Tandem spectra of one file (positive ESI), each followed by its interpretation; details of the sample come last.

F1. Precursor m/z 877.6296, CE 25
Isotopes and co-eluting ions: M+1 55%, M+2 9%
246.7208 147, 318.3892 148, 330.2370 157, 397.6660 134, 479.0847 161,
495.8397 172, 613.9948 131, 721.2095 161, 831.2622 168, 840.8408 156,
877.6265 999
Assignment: Ion formula C53H90KO7+; adduct and structure open. This ion alone may not settle the call. Observed at 23.1 min.

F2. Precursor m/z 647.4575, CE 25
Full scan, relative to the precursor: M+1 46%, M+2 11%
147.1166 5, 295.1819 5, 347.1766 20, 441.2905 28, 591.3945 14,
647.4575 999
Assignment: [M+H]+ of C42H63O3P; best candidate, uncertain: Irgafos 168, CC(C)(C)c1ccc(OP(Oc2ccc(C(C)(C)C)cc2C(C)(C)C)Oc2ccc(C(C)(C)C)cc2C(C)(C)C)c(C(C)(C)C)c1. Class: Benzene and substituted derivatives. (p = 0.65). Observed at 23.4 min.
Ranked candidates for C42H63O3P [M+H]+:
0.65 Irgafos 168, CC(C)(C)c1ccc(OP(Oc2ccc(C(C)(C)C)cc2C(C)(C)C)Oc2ccc(C(C)(C)C)cc2C(C)(C)C)c(C(C)(C)C)c1
0.04 tris(2,6-ditert-butylphenyl) phosphite, CC(C)(C)c1cccc(C(C)(C)C)c1OP(Oc1c(C(C)(C)C)cccc1C(C)(C)C)Oc1c(C(C)(C)C)cccc1C(C)(C)C
0.31 none of these
Peak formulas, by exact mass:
147.1166 C11H15+
347.1766 C27H23+
591.3945 C38H56O3P+ (loss of C4H8)
647.4575 precursor

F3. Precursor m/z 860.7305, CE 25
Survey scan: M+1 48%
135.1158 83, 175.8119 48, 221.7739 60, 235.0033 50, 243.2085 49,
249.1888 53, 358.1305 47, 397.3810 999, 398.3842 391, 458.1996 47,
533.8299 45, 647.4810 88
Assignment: Tentatively CCCCCCCCCCCCCCCCCC(=O)OCC1OC(OC2CCC3(C)C(=CCC4C3CCC3(C)C(C(C)CCC(CC)C(C)C)CCC43)C2)C(O)C(O)C1O or a related isomer (C53H94O7, [M+NH4]+). (p = 0.52). Observed at 23.5 min.
Peak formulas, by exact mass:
135.1158 C10H15+
243.2085 C18H27+
397.3810 C29H49+

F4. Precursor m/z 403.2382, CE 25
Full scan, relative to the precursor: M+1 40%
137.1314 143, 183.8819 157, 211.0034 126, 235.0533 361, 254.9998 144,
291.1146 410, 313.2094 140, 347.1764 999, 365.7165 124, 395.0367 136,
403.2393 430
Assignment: Ion formula C24H36O3P+; adduct and structure open. A better scan would help confirm this. Observed at 23.5 min.

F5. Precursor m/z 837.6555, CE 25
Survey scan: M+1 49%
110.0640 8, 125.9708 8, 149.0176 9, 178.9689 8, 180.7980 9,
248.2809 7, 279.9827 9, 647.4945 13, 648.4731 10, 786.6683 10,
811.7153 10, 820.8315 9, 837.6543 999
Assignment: Tentative composition C51H90NaO7+. This ion alone may not settle the call. Observed at 23.6 min.

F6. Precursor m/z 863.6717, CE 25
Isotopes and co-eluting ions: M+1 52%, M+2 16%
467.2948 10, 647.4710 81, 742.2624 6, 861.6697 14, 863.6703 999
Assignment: Ion formula C53H92NaO7+; adduct and structure open. This ion alone may not settle the call. Observed at 23.6 min.

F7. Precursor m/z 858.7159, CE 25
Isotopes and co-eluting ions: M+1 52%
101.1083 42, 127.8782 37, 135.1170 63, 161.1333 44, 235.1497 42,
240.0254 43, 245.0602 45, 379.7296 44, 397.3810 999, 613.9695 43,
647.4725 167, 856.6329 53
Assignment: Tentatively Sitoindoside II, CCCCCCCCC=CCCCCCCCC(=O)OCC1OC(OC2CCC3(C)C(=CCC4C3CCC3(C)C(C(C)CCC(CC)C(C)C)CCC43)C2)C(O)C(O)C1O or a related isomer (C53H92O7, [M+NH4]+). Class: Steroids and steroid derivatives. A better scan would help confirm this. (p = 0.53). Observed at 23.7 min.
Ranked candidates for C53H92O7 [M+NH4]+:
0.53 Sitoindoside II, CCCCCCCCC=CCCCCCCCC(=O)OCC1OC(OC2CCC3(C)C(=CCC4C3CCC3(C)C(C(C)CCC(CC)C(C)C)CCC43)C2)C(O)C(O)C1O
0.06 CCCCCCCCCC=CCCCCCCCC(=O)OCC1OC(OC2CCC3(C)C(=CCC4C3CCC3(C)C(C(C)CCC(C)C(C)C)CCC43)C2)C(O)C(O)C1O
0.04 CCCCCCCCCCCCCCCCCCC(=O)OCC1OC(OC2CCC3(C)C(=CCC4C3CCC3(C)C(C(C)C=CC(C)C(C)C)CCC43)C2)C(O)C(O)C1O
0.03 CCCCCCCCC=CCCCCCCCCCC(=O)OCC1OC(OC2CCC3(C)C(=CCC4C3CCC3(C)C(C(C)CCCC(C)C)CCC43)C2)C(O)C(O)C1O
0.34 none of these
Peak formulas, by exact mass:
135.1170 C10H15+
397.3810 C29H49+
647.4725 C38H65NO7+•

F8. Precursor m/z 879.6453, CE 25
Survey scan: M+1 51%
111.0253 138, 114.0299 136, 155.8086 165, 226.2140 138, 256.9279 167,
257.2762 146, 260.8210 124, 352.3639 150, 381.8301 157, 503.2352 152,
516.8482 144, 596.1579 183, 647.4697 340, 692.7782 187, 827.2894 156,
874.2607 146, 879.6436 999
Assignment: Tentative composition C53H92KO7+. This ion alone may not settle the call. Some main peaks are unassigned, so the spectrum may be mixed. Observed at 23.9 min.

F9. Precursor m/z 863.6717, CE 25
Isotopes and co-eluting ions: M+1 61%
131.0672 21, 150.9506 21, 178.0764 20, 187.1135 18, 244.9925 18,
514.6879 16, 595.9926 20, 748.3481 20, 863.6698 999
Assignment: Tentative composition C53H92NaO7+. This ion alone may not settle the call. Observed at 24.2 min.

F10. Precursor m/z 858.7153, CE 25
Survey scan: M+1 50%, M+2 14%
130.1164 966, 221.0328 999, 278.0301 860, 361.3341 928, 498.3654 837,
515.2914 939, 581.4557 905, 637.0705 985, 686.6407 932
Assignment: Tentative composition C53H96NO7+. A better scan would help confirm this. Some main peaks are unassigned, so the spectrum may be mixed. Observed at 24.3 min.

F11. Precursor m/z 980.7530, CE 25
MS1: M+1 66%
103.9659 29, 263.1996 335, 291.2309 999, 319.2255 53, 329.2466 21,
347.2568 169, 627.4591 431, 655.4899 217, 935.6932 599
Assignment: Tentative composition C60H102NO9+. (p = 0.55). Observed at 24.6 min.
Ranked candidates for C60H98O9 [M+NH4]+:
0.16 CCCCCc1cc(C)c(CCCCCCCCC(=O)OCC(COC(=O)CCCCCCCCc2oc(CCCCC)cc2C)OC(=O)CCCCCCCCc2oc(CCCCC)cc2C)o1 (in silico)
0.84 none of these
Peak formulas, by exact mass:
263.1996 C17H27O2+
291.2309 C19H31O2+
319.2255 C20H31O3+
347.2568 C22H35O3+
627.4591 C39H63O6+
655.4899 C41H67O6+
935.6932 C58H95O9+ (loss of C2H7N)

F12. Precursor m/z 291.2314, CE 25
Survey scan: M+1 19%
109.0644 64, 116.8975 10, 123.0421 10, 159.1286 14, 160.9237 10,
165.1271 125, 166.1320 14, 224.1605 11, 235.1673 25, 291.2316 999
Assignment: Likely formula C19H30O2 ([M+H]+, ion C19H31O2+). (p = 0.81). Observed at 24.7 min.
Peak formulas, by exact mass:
109.0644 C7H9O+
165.1271 C11H17O+
235.1673 C15H23O2+ (loss of C4H8)
291.2316 precursor

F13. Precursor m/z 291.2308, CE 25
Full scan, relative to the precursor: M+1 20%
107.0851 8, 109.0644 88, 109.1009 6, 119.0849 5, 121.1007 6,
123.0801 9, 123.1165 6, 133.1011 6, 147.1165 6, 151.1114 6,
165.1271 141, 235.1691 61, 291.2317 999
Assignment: Likely formula C19H30O2 ([M+H]+, ion C19H31O2+). (p = 0.83). Observed at 25.4 min.
Peak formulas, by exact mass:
107.0851 C8H11+
109.0644 C7H9O+
109.1009 C8H13+
121.1007 C9H13+
123.0801 C8H11O+
123.1165 C9H15+
133.1011 C10H13+
147.1165 C11H15+
165.1271 C11H17O+
235.1691 C15H23O2+ (loss of C4H8)
291.2317 precursor

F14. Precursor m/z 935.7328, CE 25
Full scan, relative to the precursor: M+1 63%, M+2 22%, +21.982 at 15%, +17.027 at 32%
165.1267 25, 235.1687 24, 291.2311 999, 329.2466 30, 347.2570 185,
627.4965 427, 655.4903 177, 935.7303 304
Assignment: Tentative composition C59H99O8+. (p = 0.50). Observed at 25.7 min.
Peak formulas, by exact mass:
291.2311 C19H31O2+
347.2570 C22H35O3+
627.4965 C40H67O5+
655.4903 C41H67O6+
935.7303 precursor

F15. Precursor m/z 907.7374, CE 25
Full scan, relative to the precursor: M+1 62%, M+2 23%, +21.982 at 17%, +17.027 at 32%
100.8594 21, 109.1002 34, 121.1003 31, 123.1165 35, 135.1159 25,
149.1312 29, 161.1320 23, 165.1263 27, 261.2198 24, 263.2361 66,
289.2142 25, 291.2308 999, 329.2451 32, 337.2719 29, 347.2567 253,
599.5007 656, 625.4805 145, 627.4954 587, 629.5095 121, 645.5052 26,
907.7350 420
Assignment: Tentative composition C58H99O7+. (p = 0.51). Observed at 26.2 min.
Peak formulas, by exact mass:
263.2361 C18H31O+
291.2308 C19H31O2+
347.2567 C22H35O3+
599.5007 C39H67O4+
625.4805 C40H65O5+
627.4954 C40H67O5+
629.5095 C40H69O5+
907.7350 precursor

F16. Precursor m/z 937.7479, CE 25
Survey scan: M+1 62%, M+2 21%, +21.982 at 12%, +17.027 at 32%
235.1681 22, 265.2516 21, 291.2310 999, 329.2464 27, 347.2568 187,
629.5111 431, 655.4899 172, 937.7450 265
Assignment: Likely formula C59H100O8 ([M+H]+, ion C59H101O8+). Class: Glycerolipids. (p = 0.83). Observed at 26.3 min.
Peak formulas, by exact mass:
291.2310 C19H31O2+
347.2568 C22H35O3+
629.5111 C40H69O5+
655.4899 C41H67O6+
937.7450 precursor

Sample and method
Organism: Hevea pauciflora
Instrument: Thermo LTQ XL
Method: positive mode, reversed phase C18
Material: latex
Sample metadata: species: H. pauciflora; chromatography: Reversed phase; CERI L-column3 C18 Metal-Free column (100 x 2mm, 2µm); sample source: Latex
Study: Comprehensive lipidomic analysis of six Hevea species and varieties related to latex biosynthesis
Repository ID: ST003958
